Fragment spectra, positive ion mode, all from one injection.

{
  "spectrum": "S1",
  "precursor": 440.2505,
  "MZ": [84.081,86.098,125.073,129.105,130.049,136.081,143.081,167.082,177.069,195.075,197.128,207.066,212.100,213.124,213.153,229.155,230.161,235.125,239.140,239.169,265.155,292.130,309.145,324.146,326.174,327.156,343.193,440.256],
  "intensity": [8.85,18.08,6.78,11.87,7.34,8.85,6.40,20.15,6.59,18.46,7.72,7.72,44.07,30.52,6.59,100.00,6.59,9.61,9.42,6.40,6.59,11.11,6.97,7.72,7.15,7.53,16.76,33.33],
  "label": ["C5H10N+","","","","C5H8NO3+","","C6H11N2O2+","C8H11N2O2+","C14H9+","","C10H17N2O2+","","","C10H17N2O3+","","C11H21N2O3+","C9H20N5O2+","","C12H19N2O3+","","C14H21N2O3+ loss of C6H13N3O3","C14H18N3O4+ loss of C6H16N2O2","C15H21N2O5+ loss of C5H13N3O","","","C15H23N2O6+ loss of C5H11N3","",""]
}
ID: Ion C20H34N5O6+, likely [M+H]+ of C20H33N5O6; structure open. A better scan would help confirm this. (p = 0.93). Elutes at 1.8 min.
Chance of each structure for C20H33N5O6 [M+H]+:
- CC(C)CC(NC(=O)C1CCCN1C(=O)C(CC(N)=O)NC(=O)C1CCCN1)C(=O)O (in silico), p=0.08
- CCC(C)C(NC(=O)C1CCCN1C(=O)C(CC(N)=O)NC(=O)C1CCCN1)C(=O)O (in silico), p=0.05
- other, p=0.87

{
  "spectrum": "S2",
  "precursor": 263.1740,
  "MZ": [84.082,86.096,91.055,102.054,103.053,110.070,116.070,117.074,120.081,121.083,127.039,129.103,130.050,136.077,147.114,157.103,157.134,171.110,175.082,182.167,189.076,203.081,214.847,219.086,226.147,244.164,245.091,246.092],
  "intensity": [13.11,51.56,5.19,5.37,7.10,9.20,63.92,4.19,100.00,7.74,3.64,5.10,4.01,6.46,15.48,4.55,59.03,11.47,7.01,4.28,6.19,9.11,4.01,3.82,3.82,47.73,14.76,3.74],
  "label": ["C5H10N+ loss of C10H13NO2","C5H12N+ loss of C10H11NO2","C7H7+ loss of C8H16N2O2","C4H8NO2+ loss of C11H15N","C8H7+ loss of C7H16N2O2","","C5H10NO2+ loss of C10H13N","","","","","C6H13N2O+ loss of C9H10O","","C8H10NO+ loss of C7H13NO","C6H15N2O2+ loss of C9H8","","C8H17N2O+ loss of C7H6O","","","","","","","","","","",""]
}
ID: Ion formula probably C15H23N2O2+. A better scan would help confirm this. (p = 0.68). Elutes at 1.8 min.

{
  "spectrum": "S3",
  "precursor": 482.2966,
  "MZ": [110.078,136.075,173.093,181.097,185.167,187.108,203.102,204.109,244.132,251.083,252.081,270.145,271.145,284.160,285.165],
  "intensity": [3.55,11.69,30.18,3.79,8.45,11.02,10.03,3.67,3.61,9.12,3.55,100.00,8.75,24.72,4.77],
  "label": ["","C8H10NO+","C7H13N2O3+","","","C8H15N2O3+","C8H15N2O4+","","","C15H11N2O2+","","C12H20N3O4+","","C13H22N3O4+ loss of C10H18N2O2",""]
}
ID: Ion C23H40N5O6+, likely [M+H]+ of C23H39N5O6; structure open. Likely class: Polypeptides. A better scan would help confirm this. (p = 0.92). Elutes at 1.8 min.

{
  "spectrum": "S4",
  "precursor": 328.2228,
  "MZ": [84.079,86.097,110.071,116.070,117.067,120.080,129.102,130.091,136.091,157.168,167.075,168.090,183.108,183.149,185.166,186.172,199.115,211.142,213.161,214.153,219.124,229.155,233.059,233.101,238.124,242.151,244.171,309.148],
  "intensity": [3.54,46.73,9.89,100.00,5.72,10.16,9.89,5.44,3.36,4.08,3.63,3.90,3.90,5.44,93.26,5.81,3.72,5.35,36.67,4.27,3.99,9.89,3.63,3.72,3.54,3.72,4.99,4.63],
  "label": ["","C5H12N+","C5H8N3+","C5H10NO2+","C4H9N2O2+","","C6H13N2O+ loss of C10H17NO3","","","","","","","C10H19N2O+ loss of C6H11NO3","C10H21N2O+ loss of C6H9NO3","","","","C11H21N2O2+ loss of C5H9NO2","","","C11H21N2O3+ loss of C5H9NO","","","","","",""]
}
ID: [M+H]+ of C16H29N3O4; a weak lead is Ile-Val-Pro, CCC(C)C(N)C(=O)NC(C(=O)N1CCCC1C(=O)O)C(C)C or something close to it. Likely class: Carboxylic acids and derivatives. (p = 0.52). Elutes at 1.8 min.
Chance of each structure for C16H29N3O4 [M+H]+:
- Val-Leu-Pro, CC(C)CC(NC(=O)C(N)C(C)C)C(=O)N1CCCC1C(=O)O, p=0.29
- Val-Ile-Pro, CCC(C)C(NC(=O)C(N)C(C)C)C(=O)N1CCCC1C(=O)O, p=0.15
- Ile-Val-Pro, CCC(C)C(N)C(=O)NC(C(=O)N1CCCC1C(=O)O)C(C)C, p=0.03
- Leu-Val-Pro, CC(C)CC(N)C(=O)NC(C(=O)N1CCCC1C(=O)O)C(C)C, p=0.03
- other, p=0.50

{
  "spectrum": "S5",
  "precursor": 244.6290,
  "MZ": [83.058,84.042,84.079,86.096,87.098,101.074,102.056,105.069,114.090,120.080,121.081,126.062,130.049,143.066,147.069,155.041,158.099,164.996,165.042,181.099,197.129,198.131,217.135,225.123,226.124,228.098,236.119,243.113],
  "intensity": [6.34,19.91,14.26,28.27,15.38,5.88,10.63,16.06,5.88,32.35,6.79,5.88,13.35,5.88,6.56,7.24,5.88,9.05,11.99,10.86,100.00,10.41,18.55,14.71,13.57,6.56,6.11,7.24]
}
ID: Formula: undetermined. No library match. Elutes at 1.9 min.

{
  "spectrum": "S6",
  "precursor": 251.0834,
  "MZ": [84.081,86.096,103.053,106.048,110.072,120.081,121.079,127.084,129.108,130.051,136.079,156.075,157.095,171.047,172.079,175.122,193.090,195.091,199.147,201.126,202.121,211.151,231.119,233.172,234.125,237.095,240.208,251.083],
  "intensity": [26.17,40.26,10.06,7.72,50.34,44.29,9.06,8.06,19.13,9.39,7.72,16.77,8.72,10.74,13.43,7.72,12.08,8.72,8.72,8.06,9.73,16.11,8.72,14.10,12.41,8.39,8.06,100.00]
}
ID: Fragments with one fitting formula: 130.051 C5H8NO3+, 86.096 C5H12N+, 84.081 C5H10N+. Commonly read as 86.096 (leucine or isoleucine immonium), 84.081 (lysine or pipecolate immonium), though other structures fit. Formula: undetermined. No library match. Elutes at 1.9 min.

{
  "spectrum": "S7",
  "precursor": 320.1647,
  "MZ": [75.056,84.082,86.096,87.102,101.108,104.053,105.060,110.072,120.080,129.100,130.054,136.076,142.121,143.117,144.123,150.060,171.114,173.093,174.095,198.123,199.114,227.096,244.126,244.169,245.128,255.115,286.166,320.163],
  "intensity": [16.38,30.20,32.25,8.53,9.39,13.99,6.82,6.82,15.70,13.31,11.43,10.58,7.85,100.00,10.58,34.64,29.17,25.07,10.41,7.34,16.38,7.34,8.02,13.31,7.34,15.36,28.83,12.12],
  "label": ["C2H7N2O+","C5H10N+","C5H12N+","","C5H13N2+","C4H10NS+","","C5H8N3+","","","C8H6N2+•","C8H10NO+ loss of C5H16N2O3S","","C7H15N2O+ loss of C6H11NO3S","","","","C7H13N2O3+ loss of C6H13NOS","","C9H16N3O2+ loss of C4H10O2S","","","","","","C12H19N2O2S+ loss of CH7NO2","","C13H26N3O4S+ (precursor)"]
}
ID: Ion formula probably C13H26N3O4S+. (p = 0.65). Elutes at 1.9 min.
Chance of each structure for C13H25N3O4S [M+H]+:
- Gly-Leu-Met, CSCCC(NC(=O)C(CC(C)C)NC(=O)CN)C(=O)O, p=0.14
- Ala-Val-Met, CSCCC(NC(=O)C(NC(=O)C(C)N)C(C)C)C(=O)O, p=0.10
- Leu-Gly-Met, CSCCC(NC(=O)CNC(=O)C(N)CC(C)C)C(=O)O, p=0.09
- Gly-Ile-Met, CCC(C)C(NC(=O)CN)C(=O)NC(CCSC)C(=O)O, p=0.06
- other, p=0.61

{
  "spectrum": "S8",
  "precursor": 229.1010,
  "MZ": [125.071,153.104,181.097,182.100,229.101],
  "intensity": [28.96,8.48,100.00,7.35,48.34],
  "label": ["C6H9N2O+ loss of C4H8OS","","C9H13N2O2+ loss of CH4S","","C10H17N2O2S+ (precursor)"]
}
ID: [M+H]+ of C10H16N2O2S; a weak lead is cyclo(methionylpropyl), CSCCC1NC(=O)C2CCCN2C1=O or something close to it. (p = 0.60). Elutes at 1.9 min.
Chance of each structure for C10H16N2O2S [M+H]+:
- cyclo(methionylpropyl), CSCCC1NC(=O)C2CCCN2C1=O, p=0.60
- other, p=0.40

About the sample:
Species named by the depositors: Homo sapiens
Mass spectrometer: maXis
Preparation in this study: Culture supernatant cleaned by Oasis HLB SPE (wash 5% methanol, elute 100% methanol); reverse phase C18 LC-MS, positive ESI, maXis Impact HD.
Sample metadata: setting: aerobic; method: C18 reverse phase, positive ESI, maXis Impact HD; extract: SPE, 100% methanol elution; medium: tryptic soy broth; strain: Klebsiella pneumoniae subsp. pneumoniae WGLW3; material: culture supernatant
Study: HMP cultures full set
Keywords: bacteria, cultures, gut
Repository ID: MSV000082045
